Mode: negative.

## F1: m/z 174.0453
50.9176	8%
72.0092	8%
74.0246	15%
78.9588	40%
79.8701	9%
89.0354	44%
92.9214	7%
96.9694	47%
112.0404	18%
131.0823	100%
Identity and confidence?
Small ions: 112.0404 C5H6NO2-.

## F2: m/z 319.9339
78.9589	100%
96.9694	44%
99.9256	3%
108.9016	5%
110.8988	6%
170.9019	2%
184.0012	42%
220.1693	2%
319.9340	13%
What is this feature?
Likely inorganic or metal-containing ion. Estimated probability 0.65.

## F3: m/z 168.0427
78.9590	100% O3P-
96.9600	5%
Which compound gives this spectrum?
Tentatively Demanyl phosphate, CN(C)CCOP(=O)(O)O (C4H12NO4P, [M-H]-). Class: Organic phosphoric acids and derivatives. Estimated probability 0.67.
Candidates for C4H12NO4P [M-H]-, with the chance of each: Demanyl phosphate, CN(C)CCOP(=O)(O)O (0.67); none of these (0.33)

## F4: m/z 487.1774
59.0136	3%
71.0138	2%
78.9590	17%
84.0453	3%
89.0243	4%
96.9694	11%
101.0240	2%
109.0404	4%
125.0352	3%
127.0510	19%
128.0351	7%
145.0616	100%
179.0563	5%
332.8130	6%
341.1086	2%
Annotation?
Small ions: 145.0616 C5H9N2O3-, 128.0351 C5H6NO3-, 127.0510 C5H7N2O2-.

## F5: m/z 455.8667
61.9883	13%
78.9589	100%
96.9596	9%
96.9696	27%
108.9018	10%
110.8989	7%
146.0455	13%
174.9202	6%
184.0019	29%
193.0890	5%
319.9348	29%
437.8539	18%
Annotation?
Likely inorganic or metal-containing ion. Estimated probability 0.65.

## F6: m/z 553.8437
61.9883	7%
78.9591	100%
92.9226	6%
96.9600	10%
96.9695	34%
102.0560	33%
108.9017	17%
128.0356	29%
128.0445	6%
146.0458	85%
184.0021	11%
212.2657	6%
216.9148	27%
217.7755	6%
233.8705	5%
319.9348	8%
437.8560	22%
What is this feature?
Small ions: 146.0458 C5H8NO4-, 128.0356 C5H6NO3-, 102.0560 C4H8NO2-.

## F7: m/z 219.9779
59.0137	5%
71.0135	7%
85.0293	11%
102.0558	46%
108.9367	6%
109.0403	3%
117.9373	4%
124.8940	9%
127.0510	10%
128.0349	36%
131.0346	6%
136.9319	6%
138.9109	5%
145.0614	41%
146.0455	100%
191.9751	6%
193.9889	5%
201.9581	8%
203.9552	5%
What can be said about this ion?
The ion is C3H8ClNO6P-. This ion alone may not settle the call. Much of the strong signal is not assigned to this ion.

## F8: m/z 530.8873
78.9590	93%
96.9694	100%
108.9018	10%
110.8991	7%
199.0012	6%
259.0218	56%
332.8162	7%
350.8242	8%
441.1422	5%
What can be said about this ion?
Likely inorganic or metal-containing ion. Estimated probability 0.65.

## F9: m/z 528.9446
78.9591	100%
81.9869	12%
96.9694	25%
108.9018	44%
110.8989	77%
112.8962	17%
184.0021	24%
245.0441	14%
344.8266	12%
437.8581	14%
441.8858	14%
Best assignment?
Likely inorganic or metal-containing ion. Estimated probability 0.65.

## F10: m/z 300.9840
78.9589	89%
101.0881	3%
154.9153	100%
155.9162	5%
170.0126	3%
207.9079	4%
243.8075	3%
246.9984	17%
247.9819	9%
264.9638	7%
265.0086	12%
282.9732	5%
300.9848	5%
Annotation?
Likely inorganic or metal-containing ion. Estimated probability 0.65.

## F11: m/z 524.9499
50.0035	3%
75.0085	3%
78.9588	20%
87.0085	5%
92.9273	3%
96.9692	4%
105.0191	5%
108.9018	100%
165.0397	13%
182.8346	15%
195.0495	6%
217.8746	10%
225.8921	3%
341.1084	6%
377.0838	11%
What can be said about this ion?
Likely inorganic or metal-containing ion. Estimated probability 0.80.

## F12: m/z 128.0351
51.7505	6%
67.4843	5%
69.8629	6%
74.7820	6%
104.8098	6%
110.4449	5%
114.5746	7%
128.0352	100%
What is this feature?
Ion formula probably C5H6NO3-. Possibly formed in the source.

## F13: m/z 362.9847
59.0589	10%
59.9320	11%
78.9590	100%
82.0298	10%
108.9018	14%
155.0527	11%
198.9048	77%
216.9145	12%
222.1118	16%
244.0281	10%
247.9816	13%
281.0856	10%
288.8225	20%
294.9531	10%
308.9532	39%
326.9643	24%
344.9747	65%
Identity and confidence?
Likely inorganic or metal-containing ion. Estimated probability 0.65.

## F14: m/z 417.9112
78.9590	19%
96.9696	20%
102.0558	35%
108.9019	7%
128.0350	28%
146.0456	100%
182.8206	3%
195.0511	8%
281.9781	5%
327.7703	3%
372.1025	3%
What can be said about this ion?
Small ions: 146.0456 C5H8NO4-, 128.0350 C5H6NO3-, 102.0558 C4H8NO2-.

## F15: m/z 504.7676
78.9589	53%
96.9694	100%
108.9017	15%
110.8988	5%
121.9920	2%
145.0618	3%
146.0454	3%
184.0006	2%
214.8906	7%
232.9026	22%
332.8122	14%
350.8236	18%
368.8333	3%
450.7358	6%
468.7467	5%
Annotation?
Likely inorganic or metal-containing ion. Estimated probability 0.80.

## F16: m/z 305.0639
59.0137	82% C2H3O2-
71.0138	51% C3H3O2-
78.9590	82% CClO2-
89.0244	100% C3H5O3-
92.9276	17%
94.9248	17%
96.9693	29% CH2ClO3-
101.0241	53% C4H5O3-
113.0234	9% C5H5O3-
119.0345	35% C4H7O4-
131.0338	11% C5H7O4-
133.1043	9%
143.0342	13% C6H7O4-
149.0454	42% C5H9O5-
154.9150	15%
154.9277	9%
158.9098	12%
170.8930	14%
179.0559	40% C6H11O6-
223.2309	13%
230.8481	17%
269.0879	20% C9H17O9-
272.8947	8%
Which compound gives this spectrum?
C9H18ClO9-; most likely C9H18O9 as [M+Cl]-. No structure assigned. Estimated probability 0.75.
